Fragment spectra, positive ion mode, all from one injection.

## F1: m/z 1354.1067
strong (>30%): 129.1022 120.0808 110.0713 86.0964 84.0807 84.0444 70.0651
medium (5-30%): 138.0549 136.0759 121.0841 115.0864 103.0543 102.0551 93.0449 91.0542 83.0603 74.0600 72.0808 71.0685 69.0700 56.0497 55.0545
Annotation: Low-mass fragments fit 138.0549 C7H8NO2+, 136.0759 C8H10NO+, 129.1022 C6H13N2O+, 120.0808 C8H10N+, 115.0864 C5H11N2O+, 110.0713 C5H8N3+, 103.0543 C8H7+, 102.0551 C4H8NO2+, 93.0449 C5H5N2+, 91.0542 C7H7+, 86.0964 C5H12N+, 84.0807 C5H10N+, 84.0444 C4H6NO+, 83.0603 C4H7N2+, 74.0600 C3H8NO+, 72.0808 C4H10N+, 70.0651 C4H8N+, 69.0700 C5H9+, 56.0497 C3H6N+, 55.0545 C4H7+. Often a marker: 136.0759 (tyrosine immonium), 120.0808 (phenylalanine immonium), 110.0713 (histidine immonium); isomers are possible. Retention 5.3 min.

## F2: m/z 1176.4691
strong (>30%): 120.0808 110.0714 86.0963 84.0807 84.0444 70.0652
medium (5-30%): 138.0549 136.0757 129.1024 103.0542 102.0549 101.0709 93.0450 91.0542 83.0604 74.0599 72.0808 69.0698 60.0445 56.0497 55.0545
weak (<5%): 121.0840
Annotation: Low-mass fragments fit 138.0549 C7H8NO2+, 136.0757 C8H10NO+, 129.1024 C6H13N2O+, 120.0808 C8H10N+, 110.0714 C5H8N3+, 103.0542 C8H7+, 102.0549 C4H8NO2+, 101.0709 C4H9N2O+, 93.0450 C5H5N2+, 91.0542 C7H7+, 86.0963 C5H12N+, 84.0807 C5H10N+, 84.0444 C4H6NO+, 83.0604 C4H7N2+, 74.0599 C3H8NO+, 72.0808 C4H10N+, 70.0652 C4H8N+, 69.0698 C5H9+, 60.0445 C2H6NO+, 56.0497 C3H6N+, 55.0545 C4H7+. Often a marker: 136.0757 (tyrosine immonium), 120.0808 (phenylalanine immonium), 110.0714 (histidine immonium); isomers are possible. Retention 5.3 min.

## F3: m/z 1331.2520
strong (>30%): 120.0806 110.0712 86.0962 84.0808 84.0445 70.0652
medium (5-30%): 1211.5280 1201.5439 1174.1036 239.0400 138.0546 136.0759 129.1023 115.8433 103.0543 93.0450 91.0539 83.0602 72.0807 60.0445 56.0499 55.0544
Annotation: Low-mass fragments fit 138.0546 C7H8NO2+, 136.0759 C8H10NO+, 129.1023 C6H13N2O+, 120.0806 C8H10N+, 110.0712 C5H8N3+, 103.0543 C8H7+, 93.0450 C5H5N2+, 91.0539 C7H7+, 86.0962 C5H12N+, 84.0808 C5H10N+, 84.0445 C4H6NO+, 83.0602 C4H7N2+, 72.0807 C4H10N+, 70.0652 C4H8N+, 60.0445 C2H6NO+, 56.0499 C3H6N+, 55.0544 C4H7+. Often a marker: 136.0759 (tyrosine immonium), 120.0806 (phenylalanine immonium), 110.0712 (histidine immonium); isomers are possible. Retention 5.4 min.

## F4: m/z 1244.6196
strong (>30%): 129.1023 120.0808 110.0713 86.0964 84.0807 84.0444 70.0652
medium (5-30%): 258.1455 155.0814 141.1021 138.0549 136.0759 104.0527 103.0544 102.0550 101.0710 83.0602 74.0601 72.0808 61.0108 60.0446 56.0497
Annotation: Low-mass fragments fit 155.0814 C7H11N2O2+, 141.1021 C7H13N2O+, 138.0549 C7H8NO2+, 136.0759 C8H10NO+, 129.1023 C6H13N2O+, 120.0808 C8H10N+, 110.0713 C5H8N3+, 103.0544 C8H7+, 102.0550 C4H8NO2+, 101.0710 C4H9N2O+, 86.0964 C5H12N+, 84.0807 C5H10N+, 84.0444 C4H6NO+, 83.0602 C4H7N2+, 74.0601 C3H8NO+, 72.0808 C4H10N+, 70.0652 C4H8N+, 60.0446 C2H6NO+, 56.0497 C3H6N+. Often a marker: 136.0759 (tyrosine immonium), 120.0808 (phenylalanine immonium), 110.0713 (histidine immonium); isomers are possible. Retention 5.3 min.

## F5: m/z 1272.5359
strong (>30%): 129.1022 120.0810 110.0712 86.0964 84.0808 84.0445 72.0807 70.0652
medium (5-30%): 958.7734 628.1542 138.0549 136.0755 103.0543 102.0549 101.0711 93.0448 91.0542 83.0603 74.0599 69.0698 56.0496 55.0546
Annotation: Low-mass fragments fit 138.0549 C7H8NO2+, 136.0755 C8H10NO+, 129.1022 C6H13N2O+, 120.0810 C8H10N+, 110.0712 C5H8N3+, 103.0543 C8H7+, 102.0549 C4H8NO2+, 101.0711 C4H9N2O+, 93.0448 C5H5N2+, 91.0542 C7H7+, 86.0964 C5H12N+, 84.0808 C5H10N+, 84.0445 C4H6NO+, 83.0603 C4H7N2+, 74.0599 C3H8NO+, 72.0807 C4H10N+, 70.0652 C4H8N+, 69.0698 C5H9+, 56.0496 C3H6N+, 55.0546 C4H7+. Often a marker: 120.0810 (phenylalanine immonium), 110.0712 (histidine immonium), 86.0964 (leucine or isoleucine immonium); isomers are possible. Retention 5.4 min.

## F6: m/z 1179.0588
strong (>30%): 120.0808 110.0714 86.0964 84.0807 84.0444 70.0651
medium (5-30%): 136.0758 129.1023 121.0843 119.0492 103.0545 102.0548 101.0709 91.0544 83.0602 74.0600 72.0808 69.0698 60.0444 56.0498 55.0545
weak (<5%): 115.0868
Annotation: Low-mass fragments fit 136.0758 C8H10NO+, 129.1023 C6H13N2O+, 120.0808 C8H10N+, 110.0714 C5H8N3+, 103.0545 C8H7+, 102.0548 C4H8NO2+, 101.0709 C4H9N2O+, 91.0544 C7H7+, 86.0964 C5H12N+, 84.0807 C5H10N+, 84.0444 C4H6NO+, 83.0602 C4H7N2+, 74.0600 C3H8NO+, 72.0808 C4H10N+, 70.0651 C4H8N+, 69.0698 C5H9+, 60.0444 C2H6NO+, 56.0498 C3H6N+, 55.0545 C4H7+. Often a marker: 136.0758 (tyrosine immonium), 120.0808 (phenylalanine immonium), 110.0714 (histidine immonium); isomers are possible. Retention 5.4 min.

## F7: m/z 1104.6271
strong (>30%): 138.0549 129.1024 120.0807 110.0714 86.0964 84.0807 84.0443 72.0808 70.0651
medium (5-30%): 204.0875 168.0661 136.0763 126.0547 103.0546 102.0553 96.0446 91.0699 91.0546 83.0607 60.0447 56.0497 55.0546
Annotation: Low-mass fragments fit 168.0661 C8H10NO3+, 138.0549 C7H8NO2+, 136.0763 C8H10NO+, 129.1024 C6H13N2O+, 126.0547 C6H8NO2+, 120.0807 C8H10N+, 110.0714 C5H8N3+, 103.0546 C8H7+, 102.0553 C4H8NO2+, 96.0446 C5H6NO+, 91.0546 C7H7+, 86.0964 C5H12N+, 84.0807 C5H10N+, 84.0443 C4H6NO+, 83.0607 C4H7N2+, 72.0808 C4H10N+, 70.0651 C4H8N+, 60.0447 C2H6NO+, 56.0497 C3H6N+, 55.0546 C4H7+. Often a marker: 136.0763 (tyrosine immonium), 120.0807 (phenylalanine immonium), 110.0714 (histidine immonium); isomers are possible. Retention 5.3 min.

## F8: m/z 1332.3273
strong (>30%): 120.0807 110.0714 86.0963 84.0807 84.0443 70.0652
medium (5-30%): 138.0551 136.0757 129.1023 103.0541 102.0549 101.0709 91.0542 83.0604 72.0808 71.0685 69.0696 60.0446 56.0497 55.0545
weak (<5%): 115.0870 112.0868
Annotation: Low-mass fragments fit 138.0551 C7H8NO2+, 136.0757 C8H10NO+, 129.1023 C6H13N2O+, 120.0807 C8H10N+, 110.0714 C5H8N3+, 103.0541 C8H7+, 102.0549 C4H8NO2+, 101.0709 C4H9N2O+, 91.0542 C7H7+, 86.0963 C5H12N+, 84.0807 C5H10N+, 84.0443 C4H6NO+, 83.0604 C4H7N2+, 72.0808 C4H10N+, 70.0652 C4H8N+, 69.0696 C5H9+, 60.0446 C2H6NO+, 56.0497 C3H6N+, 55.0545 C4H7+. Often a marker: 136.0757 (tyrosine immonium), 120.0807 (phenylalanine immonium), 110.0714 (histidine immonium); isomers are possible. Retention 5.3 min.

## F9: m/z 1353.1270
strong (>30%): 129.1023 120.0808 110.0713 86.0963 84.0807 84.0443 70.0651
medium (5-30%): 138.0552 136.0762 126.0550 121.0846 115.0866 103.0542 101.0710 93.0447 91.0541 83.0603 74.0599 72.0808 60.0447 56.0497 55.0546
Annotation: Low-mass fragments fit 138.0552 C7H8NO2+, 136.0762 C8H10NO+, 129.1023 C6H13N2O+, 126.0550 C6H8NO2+, 120.0808 C8H10N+, 115.0866 C5H11N2O+, 110.0713 C5H8N3+, 103.0542 C8H7+, 101.0710 C4H9N2O+, 93.0447 C5H5N2+, 91.0541 C7H7+, 86.0963 C5H12N+, 84.0807 C5H10N+, 84.0443 C4H6NO+, 83.0603 C4H7N2+, 74.0599 C3H8NO+, 72.0808 C4H10N+, 70.0651 C4H8N+, 60.0447 C2H6NO+, 56.0497 C3H6N+, 55.0546 C4H7+. Often a marker: 136.0762 (tyrosine immonium), 120.0808 (phenylalanine immonium), 110.0713 (histidine immonium); isomers are possible. Retention 5.3 min.

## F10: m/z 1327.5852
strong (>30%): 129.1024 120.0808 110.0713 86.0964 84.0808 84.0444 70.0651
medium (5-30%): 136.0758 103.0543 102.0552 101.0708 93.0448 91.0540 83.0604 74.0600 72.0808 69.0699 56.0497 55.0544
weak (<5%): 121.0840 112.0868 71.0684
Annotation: Low-mass fragments fit 136.0758 C8H10NO+, 129.1024 C6H13N2O+, 120.0808 C8H10N+, 110.0713 C5H8N3+, 103.0543 C8H7+, 102.0552 C4H8NO2+, 101.0708 C4H9N2O+, 93.0448 C5H5N2+, 91.0540 C7H7+, 86.0964 C5H12N+, 84.0808 C5H10N+, 84.0444 C4H6NO+, 83.0604 C4H7N2+, 74.0600 C3H8NO+, 72.0808 C4H10N+, 70.0651 C4H8N+, 69.0699 C5H9+, 56.0497 C3H6N+, 55.0544 C4H7+. Often a marker: 136.0758 (tyrosine immonium), 120.0808 (phenylalanine immonium), 110.0713 (histidine immonium); isomers are possible. Retention 5.2 min.

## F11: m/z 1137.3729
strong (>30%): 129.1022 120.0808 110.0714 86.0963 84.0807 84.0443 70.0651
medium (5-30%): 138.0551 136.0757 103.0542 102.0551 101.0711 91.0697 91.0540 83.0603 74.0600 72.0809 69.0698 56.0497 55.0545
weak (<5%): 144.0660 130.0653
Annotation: Low-mass fragments fit 138.0551 C7H8NO2+, 136.0757 C8H10NO+, 129.1022 C6H13N2O+, 120.0808 C8H10N+, 110.0714 C5H8N3+, 103.0542 C8H7+, 102.0551 C4H8NO2+, 101.0711 C4H9N2O+, 91.0540 C7H7+, 86.0963 C5H12N+, 84.0807 C5H10N+, 84.0443 C4H6NO+, 83.0603 C4H7N2+, 74.0600 C3H8NO+, 72.0809 C4H10N+, 70.0651 C4H8N+, 69.0698 C5H9+, 56.0497 C3H6N+, 55.0545 C4H7+. Often a marker: 136.0757 (tyrosine immonium), 120.0808 (phenylalanine immonium), 110.0714 (histidine immonium); isomers are possible. Retention 5.4 min.

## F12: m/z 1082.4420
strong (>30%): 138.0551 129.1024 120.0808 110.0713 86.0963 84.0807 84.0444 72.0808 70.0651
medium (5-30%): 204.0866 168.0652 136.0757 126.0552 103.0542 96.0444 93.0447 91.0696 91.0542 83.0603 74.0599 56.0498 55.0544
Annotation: Low-mass fragments fit 168.0652 C8H10NO3+, 138.0551 C7H8NO2+, 136.0757 C8H10NO+, 129.1024 C6H13N2O+, 126.0552 C6H8NO2+, 120.0808 C8H10N+, 110.0713 C5H8N3+, 103.0542 C8H7+, 96.0444 C5H6NO+, 93.0447 C5H5N2+, 91.0542 C7H7+, 86.0963 C5H12N+, 84.0807 C5H10N+, 84.0444 C4H6NO+, 83.0603 C4H7N2+, 74.0599 C3H8NO+, 72.0808 C4H10N+, 70.0651 C4H8N+, 56.0498 C3H6N+, 55.0544 C4H7+. Often a marker: 136.0757 (tyrosine immonium), 120.0808 (phenylalanine immonium), 110.0713 (histidine immonium); isomers are possible. Retention 5.3 min.

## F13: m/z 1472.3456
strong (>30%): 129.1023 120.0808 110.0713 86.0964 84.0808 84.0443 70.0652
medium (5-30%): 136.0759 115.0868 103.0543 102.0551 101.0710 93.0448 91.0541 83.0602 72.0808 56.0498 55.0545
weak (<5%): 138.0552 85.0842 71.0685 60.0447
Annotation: Low-mass fragments fit 136.0759 C8H10NO+, 129.1023 C6H13N2O+, 120.0808 C8H10N+, 115.0868 C5H11N2O+, 110.0713 C5H8N3+, 103.0543 C8H7+, 102.0551 C4H8NO2+, 101.0710 C4H9N2O+, 93.0448 C5H5N2+, 91.0541 C7H7+, 86.0964 C5H12N+, 84.0808 C5H10N+, 84.0443 C4H6NO+, 83.0602 C4H7N2+, 72.0808 C4H10N+, 70.0652 C4H8N+, 56.0498 C3H6N+, 55.0545 C4H7+. Often a marker: 136.0759 (tyrosine immonium), 120.0808 (phenylalanine immonium), 110.0713 (histidine immonium); isomers are possible. Retention 5.3 min.

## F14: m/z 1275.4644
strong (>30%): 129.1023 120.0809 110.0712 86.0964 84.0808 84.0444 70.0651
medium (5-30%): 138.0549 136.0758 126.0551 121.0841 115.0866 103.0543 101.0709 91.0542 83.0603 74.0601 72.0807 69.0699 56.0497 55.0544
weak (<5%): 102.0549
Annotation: Low-mass fragments fit 138.0549 C7H8NO2+, 136.0758 C8H10NO+, 129.1023 C6H13N2O+, 126.0551 C6H8NO2+, 120.0809 C8H10N+, 115.0866 C5H11N2O+, 110.0712 C5H8N3+, 103.0543 C8H7+, 101.0709 C4H9N2O+, 91.0542 C7H7+, 86.0964 C5H12N+, 84.0808 C5H10N+, 84.0444 C4H6NO+, 83.0603 C4H7N2+, 74.0601 C3H8NO+, 72.0807 C4H10N+, 70.0651 C4H8N+, 69.0699 C5H9+, 56.0497 C3H6N+, 55.0544 C4H7+. Often a marker: 136.0758 (tyrosine immonium), 120.0809 (phenylalanine immonium), 110.0712 (histidine immonium); isomers are possible. Retention 5.2 min.

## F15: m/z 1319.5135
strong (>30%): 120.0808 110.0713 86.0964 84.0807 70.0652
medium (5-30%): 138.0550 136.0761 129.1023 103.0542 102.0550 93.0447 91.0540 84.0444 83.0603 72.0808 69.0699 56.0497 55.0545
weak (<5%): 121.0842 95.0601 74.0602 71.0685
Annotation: Low-mass fragments fit 138.0550 C7H8NO2+, 136.0761 C8H10NO+, 129.1023 C6H13N2O+, 120.0808 C8H10N+, 110.0713 C5H8N3+, 103.0542 C8H7+, 102.0550 C4H8NO2+, 93.0447 C5H5N2+, 91.0540 C7H7+, 86.0964 C5H12N+, 84.0807 C5H10N+, 84.0444 C4H6NO+, 83.0603 C4H7N2+, 72.0808 C4H10N+, 70.0652 C4H8N+, 69.0699 C5H9+, 56.0497 C3H6N+, 55.0545 C4H7+. Often a marker: 120.0808 (phenylalanine immonium), 110.0713 (histidine immonium), 86.0964 (leucine or isoleucine immonium); isomers are possible. Retention 5.3 min.

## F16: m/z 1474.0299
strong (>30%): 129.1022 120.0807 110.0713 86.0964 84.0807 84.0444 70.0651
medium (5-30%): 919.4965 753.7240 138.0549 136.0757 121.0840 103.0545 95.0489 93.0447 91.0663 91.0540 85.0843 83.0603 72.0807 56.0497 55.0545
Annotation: Low-mass fragments fit 138.0549 C7H8NO2+, 136.0757 C8H10NO+, 129.1022 C6H13N2O+, 120.0807 C8H10N+, 110.0713 C5H8N3+, 103.0545 C8H7+, 95.0489 C6H7O+, 93.0447 C5H5N2+, 91.0540 C7H7+, 86.0964 C5H12N+, 84.0807 C5H10N+, 84.0444 C4H6NO+, 83.0603 C4H7N2+, 72.0807 C4H10N+, 70.0651 C4H8N+, 56.0497 C3H6N+, 55.0545 C4H7+. Often a marker: 120.0807 (phenylalanine immonium), 110.0713 (histidine immonium), 86.0964 (leucine or isoleucine immonium); isomers are possible. Retention 5.3 min.

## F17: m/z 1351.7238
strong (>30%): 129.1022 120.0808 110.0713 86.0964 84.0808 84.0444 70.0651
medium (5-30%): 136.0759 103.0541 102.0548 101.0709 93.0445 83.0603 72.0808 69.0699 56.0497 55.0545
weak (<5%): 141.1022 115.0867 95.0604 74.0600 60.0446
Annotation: Low-mass fragments fit 136.0759 C8H10NO+, 129.1022 C6H13N2O+, 120.0808 C8H10N+, 110.0713 C5H8N3+, 103.0541 C8H7+, 102.0548 C4H8NO2+, 101.0709 C4H9N2O+, 93.0445 C5H5N2+, 86.0964 C5H12N+, 84.0808 C5H10N+, 84.0444 C4H6NO+, 83.0603 C4H7N2+, 72.0808 C4H10N+, 70.0651 C4H8N+, 69.0699 C5H9+, 56.0497 C3H6N+, 55.0545 C4H7+. Often a marker: 136.0759 (tyrosine immonium), 120.0808 (phenylalanine immonium), 110.0713 (histidine immonium); isomers are possible. Retention 5.2 min.

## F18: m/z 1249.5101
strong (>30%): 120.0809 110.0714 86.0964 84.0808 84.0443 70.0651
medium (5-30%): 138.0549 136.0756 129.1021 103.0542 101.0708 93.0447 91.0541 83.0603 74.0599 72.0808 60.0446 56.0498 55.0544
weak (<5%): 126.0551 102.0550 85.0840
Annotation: Low-mass fragments fit 138.0549 C7H8NO2+, 136.0756 C8H10NO+, 129.1021 C6H13N2O+, 120.0809 C8H10N+, 110.0714 C5H8N3+, 103.0542 C8H7+, 101.0708 C4H9N2O+, 93.0447 C5H5N2+, 91.0541 C7H7+, 86.0964 C5H12N+, 84.0808 C5H10N+, 84.0443 C4H6NO+, 83.0603 C4H7N2+, 74.0599 C3H8NO+, 72.0808 C4H10N+, 70.0651 C4H8N+, 60.0446 C2H6NO+, 56.0498 C3H6N+, 55.0544 C4H7+. Often a marker: 120.0809 (phenylalanine immonium), 110.0714 (histidine immonium), 86.0964 (leucine or isoleucine immonium); isomers are possible. Retention 5.2 min.

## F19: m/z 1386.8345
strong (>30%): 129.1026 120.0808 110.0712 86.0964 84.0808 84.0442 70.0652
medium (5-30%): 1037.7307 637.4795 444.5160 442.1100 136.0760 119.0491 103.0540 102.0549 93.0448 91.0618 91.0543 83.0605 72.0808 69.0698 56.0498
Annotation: Low-mass fragments fit 136.0760 C8H10NO+, 129.1026 C6H13N2O+, 120.0808 C8H10N+, 110.0712 C5H8N3+, 103.0540 C8H7+, 102.0549 C4H8NO2+, 93.0448 C5H5N2+, 91.0543 C7H7+, 86.0964 C5H12N+, 84.0808 C5H10N+, 84.0442 C4H6NO+, 83.0605 C4H7N2+, 72.0808 C4H10N+, 70.0652 C4H8N+, 69.0698 C5H9+, 56.0498 C3H6N+. Often a marker: 136.0760 (tyrosine immonium), 120.0808 (phenylalanine immonium), 110.0712 (histidine immonium); isomers are possible. Retention 5.4 min.

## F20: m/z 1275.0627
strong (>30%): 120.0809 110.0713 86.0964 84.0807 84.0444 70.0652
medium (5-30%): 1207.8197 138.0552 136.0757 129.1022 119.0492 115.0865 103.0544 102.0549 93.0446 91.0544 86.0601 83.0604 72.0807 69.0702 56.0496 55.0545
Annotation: Low-mass fragments fit 138.0552 C7H8NO2+, 136.0757 C8H10NO+, 129.1022 C6H13N2O+, 120.0809 C8H10N+, 115.0865 C5H11N2O+, 110.0713 C5H8N3+, 103.0544 C8H7+, 102.0549 C4H8NO2+, 93.0446 C5H5N2+, 91.0544 C7H7+, 86.0964 C5H12N+, 86.0601 C4H8NO+, 84.0807 C5H10N+, 84.0444 C4H6NO+, 83.0604 C4H7N2+, 72.0807 C4H10N+, 70.0652 C4H8N+, 69.0702 C5H9+, 56.0496 C3H6N+, 55.0545 C4H7+. Often a marker: 120.0809 (phenylalanine immonium), 110.0713 (histidine immonium), 86.0964 (leucine or isoleucine immonium); isomers are possible. Retention 5.4 min.

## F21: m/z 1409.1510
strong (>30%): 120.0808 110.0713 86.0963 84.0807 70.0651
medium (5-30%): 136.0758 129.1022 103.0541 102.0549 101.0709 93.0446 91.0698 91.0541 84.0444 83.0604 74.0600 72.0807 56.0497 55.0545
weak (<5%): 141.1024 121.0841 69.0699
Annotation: Low-mass fragments fit 136.0758 C8H10NO+, 129.1022 C6H13N2O+, 120.0808 C8H10N+, 110.0713 C5H8N3+, 103.0541 C8H7+, 102.0549 C4H8NO2+, 101.0709 C4H9N2O+, 93.0446 C5H5N2+, 91.0541 C7H7+, 86.0963 C5H12N+, 84.0807 C5H10N+, 84.0444 C4H6NO+, 83.0604 C4H7N2+, 74.0600 C3H8NO+, 72.0807 C4H10N+, 70.0651 C4H8N+, 56.0497 C3H6N+, 55.0545 C4H7+. Often a marker: 136.0758 (tyrosine immonium), 120.0808 (phenylalanine immonium), 110.0713 (histidine immonium); isomers are possible. Retention 5.4 min.

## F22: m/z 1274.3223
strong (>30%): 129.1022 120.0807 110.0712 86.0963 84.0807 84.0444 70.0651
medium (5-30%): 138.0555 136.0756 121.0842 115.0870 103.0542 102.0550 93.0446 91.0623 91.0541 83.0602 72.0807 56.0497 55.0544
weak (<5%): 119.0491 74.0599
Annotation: Low-mass fragments fit 138.0555 C7H8NO2+, 136.0756 C8H10NO+, 129.1022 C6H13N2O+, 120.0807 C8H10N+, 115.0870 C5H11N2O+, 110.0712 C5H8N3+, 103.0542 C8H7+, 102.0550 C4H8NO2+, 93.0446 C5H5N2+, 91.0541 C7H7+, 86.0963 C5H12N+, 84.0807 C5H10N+, 84.0444 C4H6NO+, 83.0602 C4H7N2+, 72.0807 C4H10N+, 70.0651 C4H8N+, 56.0497 C3H6N+, 55.0544 C4H7+. Often a marker: 120.0807 (phenylalanine immonium), 110.0712 (histidine immonium), 86.0963 (leucine or isoleucine immonium); isomers are possible. Retention 5.3 min.

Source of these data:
Organism or sample type: Mus musculus
Instrument: Q Exactive
Preparation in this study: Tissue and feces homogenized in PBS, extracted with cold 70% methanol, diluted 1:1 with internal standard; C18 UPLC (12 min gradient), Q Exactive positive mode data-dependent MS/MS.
Extract: 70% methanol
Material: blood serum
Project: BAAT knockout mouse metabolome
Keywords: Mouse, bile acid, BAAT
MassIVE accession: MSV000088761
